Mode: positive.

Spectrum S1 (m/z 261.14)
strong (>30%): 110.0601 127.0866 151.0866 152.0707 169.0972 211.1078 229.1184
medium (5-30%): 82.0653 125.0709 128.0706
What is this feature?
By mass alone: 169.0972 C8H13N2O2+, 128.0706 C6H10NO2+, 82.0653 C5H8N+. Observed at 128 s.

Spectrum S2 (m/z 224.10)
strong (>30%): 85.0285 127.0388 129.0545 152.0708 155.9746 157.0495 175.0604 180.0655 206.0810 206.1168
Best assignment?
By mass alone: 129.0545 C6H9O3+, 127.0388 C6H7O3+, 85.0285 C4H5O2+. Observed at 79 s.

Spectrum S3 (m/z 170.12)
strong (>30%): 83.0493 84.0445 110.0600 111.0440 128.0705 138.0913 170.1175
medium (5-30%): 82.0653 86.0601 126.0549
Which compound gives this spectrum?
Not annotated. Observed at 64 s.

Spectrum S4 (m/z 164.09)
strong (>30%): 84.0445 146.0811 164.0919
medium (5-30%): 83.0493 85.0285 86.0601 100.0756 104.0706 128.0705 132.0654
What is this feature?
By mass alone: 146.0811 C6H12NO3+, 132.0654 C5H10NO3+, 104.0706 C4H10NO2+, 100.0756 C5H10NO+, 86.0601 C4H8NO+. Observed at 37 s.

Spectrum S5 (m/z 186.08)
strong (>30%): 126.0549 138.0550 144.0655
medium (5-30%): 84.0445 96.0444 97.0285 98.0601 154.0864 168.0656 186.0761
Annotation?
Not annotated. Observed at 40 s.

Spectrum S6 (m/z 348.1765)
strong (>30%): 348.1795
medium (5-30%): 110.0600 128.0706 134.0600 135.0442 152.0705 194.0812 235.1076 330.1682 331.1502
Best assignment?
By mass alone: 152.0705 C8H10NO2+, 128.0706 C6H10NO2+, 110.0600 C6H8NO+. Observed at 39 s.

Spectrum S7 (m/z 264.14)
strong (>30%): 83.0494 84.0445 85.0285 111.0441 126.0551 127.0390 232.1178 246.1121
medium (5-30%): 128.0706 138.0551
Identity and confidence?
By mass alone: 84.0445 C4H6NO+, 83.0494 C5H7O+. Observed at 99 s.

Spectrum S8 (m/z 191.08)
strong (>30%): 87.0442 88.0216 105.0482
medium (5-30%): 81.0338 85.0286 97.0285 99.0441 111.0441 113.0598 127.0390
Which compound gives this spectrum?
By mass alone: 113.0598 C6H9O2+, 111.0441 C6H7O2+, 99.0441 C5H7O2+, 97.0285 C5H5O2+, 87.0442 C4H7O2+, 85.0286 C4H5O2+, 81.0338 C5H5O+. Observed at 104 s.

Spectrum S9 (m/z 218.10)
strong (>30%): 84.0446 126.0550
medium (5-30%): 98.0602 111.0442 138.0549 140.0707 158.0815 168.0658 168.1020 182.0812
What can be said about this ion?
No confident match or formula. Observed at 108 s.

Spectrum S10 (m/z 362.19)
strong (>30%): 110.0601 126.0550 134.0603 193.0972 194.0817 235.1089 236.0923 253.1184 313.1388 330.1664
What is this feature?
By mass alone: 126.0550 C6H8NO2+, 110.0601 C6H8NO+. Observed at 87 s.

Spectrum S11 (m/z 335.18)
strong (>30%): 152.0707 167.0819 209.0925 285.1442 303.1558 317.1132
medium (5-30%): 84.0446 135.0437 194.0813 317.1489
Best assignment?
By mass alone: 167.0819 C8H11N2O2+, 152.0707 C8H10NO2+, 84.0446 C4H6NO+. Observed at 117 s.

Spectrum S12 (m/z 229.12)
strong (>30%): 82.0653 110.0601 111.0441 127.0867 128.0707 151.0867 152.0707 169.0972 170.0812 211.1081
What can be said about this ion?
By mass alone: 170.0812 C8H12NO3+, 169.0972 C8H13N2O2+, 152.0707 C8H10NO2+, 151.0867 C8H11N2O+, 128.0707 C6H10NO2+, 127.0867 C6H11N2O+, 111.0441 C6H7O2+, 110.0601 C6H8NO+, 82.0653 C5H8N+. Observed at 89 s.

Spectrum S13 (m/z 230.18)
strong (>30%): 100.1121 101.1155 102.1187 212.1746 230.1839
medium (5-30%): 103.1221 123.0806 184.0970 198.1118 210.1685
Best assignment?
No annotation. Observed at 174 s.

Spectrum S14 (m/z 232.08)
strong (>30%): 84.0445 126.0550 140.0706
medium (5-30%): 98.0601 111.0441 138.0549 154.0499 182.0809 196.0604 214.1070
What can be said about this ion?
By mass alone: 154.0499 C7H8NO3+, 140.0706 C7H10NO2+, 138.0549 C7H8NO2+, 126.0550 C6H8NO2+, 111.0441 C6H7O2+, 98.0601 C5H8NO+, 84.0445 C4H6NO+. Observed at 84 s.

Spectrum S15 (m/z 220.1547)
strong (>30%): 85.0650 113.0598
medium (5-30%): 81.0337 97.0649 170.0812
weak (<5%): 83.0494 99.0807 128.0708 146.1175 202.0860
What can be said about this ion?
By mass alone: 85.0650 C5H9O+. Observed at 144 s.

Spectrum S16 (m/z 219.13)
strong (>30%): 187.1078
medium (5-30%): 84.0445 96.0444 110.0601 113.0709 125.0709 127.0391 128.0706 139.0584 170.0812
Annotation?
No confident match or formula. Observed at 55 s.

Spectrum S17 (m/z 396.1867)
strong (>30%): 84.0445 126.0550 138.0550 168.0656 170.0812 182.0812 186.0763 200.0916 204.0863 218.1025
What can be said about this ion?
By mass alone: 170.0812 C8H12NO3+, 168.0656 C8H10NO3+, 138.0550 C7H8NO2+, 126.0550 C6H8NO2+, 84.0445 C4H6NO+. Observed at 130 s.

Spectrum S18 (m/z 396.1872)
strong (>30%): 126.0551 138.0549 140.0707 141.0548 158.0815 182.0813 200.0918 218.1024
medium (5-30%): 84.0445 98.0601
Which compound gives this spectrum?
By mass alone: 158.0815 C7H12NO3+, 141.0548 C7H9O3+, 140.0707 C7H10NO2+, 138.0549 C7H8NO2+, 126.0551 C6H8NO2+, 98.0601 C5H8NO+, 84.0445 C4H6NO+. Observed at 156 s.

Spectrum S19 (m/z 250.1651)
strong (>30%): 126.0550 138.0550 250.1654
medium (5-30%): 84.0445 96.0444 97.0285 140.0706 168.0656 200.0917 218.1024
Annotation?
No annotation. Observed at 38 s.

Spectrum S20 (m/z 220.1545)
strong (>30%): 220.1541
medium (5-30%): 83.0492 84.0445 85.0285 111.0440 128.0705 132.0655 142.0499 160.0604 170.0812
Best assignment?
By mass alone: 132.0655 C5H10NO3+. Observed at 52 s.

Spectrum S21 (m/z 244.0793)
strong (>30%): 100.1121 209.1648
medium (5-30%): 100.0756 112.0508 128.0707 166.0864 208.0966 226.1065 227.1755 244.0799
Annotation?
By mass alone: 128.0707 C6H10NO2+, 112.0508 C4H6N3O+, 100.0756 C5H10NO+. Observed at 38 s.

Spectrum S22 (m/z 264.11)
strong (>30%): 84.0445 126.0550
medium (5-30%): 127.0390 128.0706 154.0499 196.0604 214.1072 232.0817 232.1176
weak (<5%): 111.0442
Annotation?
By mass alone: 128.0706 C6H10NO2+, 127.0390 C6H7O3+, 126.0550 C6H8NO2+, 84.0445 C4H6NO+. Observed at 88 s.

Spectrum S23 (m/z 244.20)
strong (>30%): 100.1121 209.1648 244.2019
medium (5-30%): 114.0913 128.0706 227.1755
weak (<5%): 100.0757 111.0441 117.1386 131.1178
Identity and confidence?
By mass alone: 128.0706 C6H10NO2+, 114.0913 C6H12NO+, 100.1121 C6H14N+. Observed at 68 s.

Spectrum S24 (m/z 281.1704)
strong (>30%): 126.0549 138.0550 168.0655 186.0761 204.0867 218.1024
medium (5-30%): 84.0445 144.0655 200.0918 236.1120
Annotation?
Unassigned. Observed at 49 s.

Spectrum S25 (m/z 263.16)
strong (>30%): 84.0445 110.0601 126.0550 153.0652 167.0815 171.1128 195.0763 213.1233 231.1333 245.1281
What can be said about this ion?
By mass alone: 171.1128 C8H15N2O2+, 84.0445 C4H6NO+. Observed at 39 s.

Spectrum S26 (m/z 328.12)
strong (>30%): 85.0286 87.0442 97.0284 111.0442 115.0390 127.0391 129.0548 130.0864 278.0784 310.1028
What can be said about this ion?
By mass alone: 130.0864 C6H12NO2+, 129.0548 C6H9O3+, 127.0391 C6H7O3+, 115.0390 C5H7O3+, 111.0442 C6H7O2+, 97.0284 C5H5O2+, 87.0442 C4H7O2+, 85.0286 C4H5O2+. Observed at 113 s.

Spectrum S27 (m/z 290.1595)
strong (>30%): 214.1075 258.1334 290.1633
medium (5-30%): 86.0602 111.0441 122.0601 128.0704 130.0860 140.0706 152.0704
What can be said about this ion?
By mass alone: 140.0706 C7H10NO2+, 130.0860 C6H12NO2+, 128.0704 C6H10NO2+, 111.0441 C6H7O2+, 86.0602 C4H8NO+. Observed at 72 s.

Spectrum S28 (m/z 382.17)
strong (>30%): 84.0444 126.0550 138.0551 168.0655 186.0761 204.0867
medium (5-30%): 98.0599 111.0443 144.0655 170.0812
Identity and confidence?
By mass alone: 170.0812 C8H12NO3+, 168.0655 C8H10NO3+, 144.0655 C6H10NO3+, 138.0551 C7H8NO2+, 126.0550 C6H8NO2+, 111.0443 C6H7O2+, 98.0599 C5H8NO+, 84.0444 C4H6NO+. Observed at 94 s.

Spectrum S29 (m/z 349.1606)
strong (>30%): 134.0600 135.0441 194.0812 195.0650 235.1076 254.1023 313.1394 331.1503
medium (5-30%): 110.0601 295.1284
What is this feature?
By mass alone: 110.0601 C6H8NO+. Observed at 64 s.

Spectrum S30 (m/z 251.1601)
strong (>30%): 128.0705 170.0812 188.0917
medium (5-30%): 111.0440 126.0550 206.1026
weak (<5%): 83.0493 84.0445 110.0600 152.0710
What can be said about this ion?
Not annotated. Observed at 48 s.

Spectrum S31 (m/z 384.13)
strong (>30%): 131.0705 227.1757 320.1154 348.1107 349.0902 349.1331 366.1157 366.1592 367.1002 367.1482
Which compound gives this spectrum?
By mass alone: 131.0705 C6H11O3+. Observed at 172 s.

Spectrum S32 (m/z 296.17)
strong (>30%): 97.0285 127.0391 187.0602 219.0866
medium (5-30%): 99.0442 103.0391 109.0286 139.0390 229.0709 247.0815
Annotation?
By mass alone: 109.0286 C6H5O2+, 103.0391 C4H7O3+. Observed at 136 s.

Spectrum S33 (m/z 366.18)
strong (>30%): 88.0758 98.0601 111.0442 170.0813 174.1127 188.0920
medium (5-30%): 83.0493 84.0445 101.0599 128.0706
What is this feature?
By mass alone: 174.1127 C8H16NO3+, 170.0813 C8H12NO3+, 128.0706 C6H10NO2+, 111.0442 C6H7O2+, 101.0599 C5H9O2+, 98.0601 C5H8NO+, 88.0758 C4H10NO+, 84.0445 C4H6NO+, 83.0493 C5H7O+. Observed at 163 s.

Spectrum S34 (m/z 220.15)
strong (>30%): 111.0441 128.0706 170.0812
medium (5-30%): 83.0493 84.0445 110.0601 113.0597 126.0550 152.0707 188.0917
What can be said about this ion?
No annotation. Observed at 105 s.

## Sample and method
Source given for the study: environmental samples
Acquired on: Q Exactive
Run details: setting: coral reef, Moorea; material: reef seawater dissolved organic matter (PPL extract); extract: solid-phase extraction (PPL)
Dataset: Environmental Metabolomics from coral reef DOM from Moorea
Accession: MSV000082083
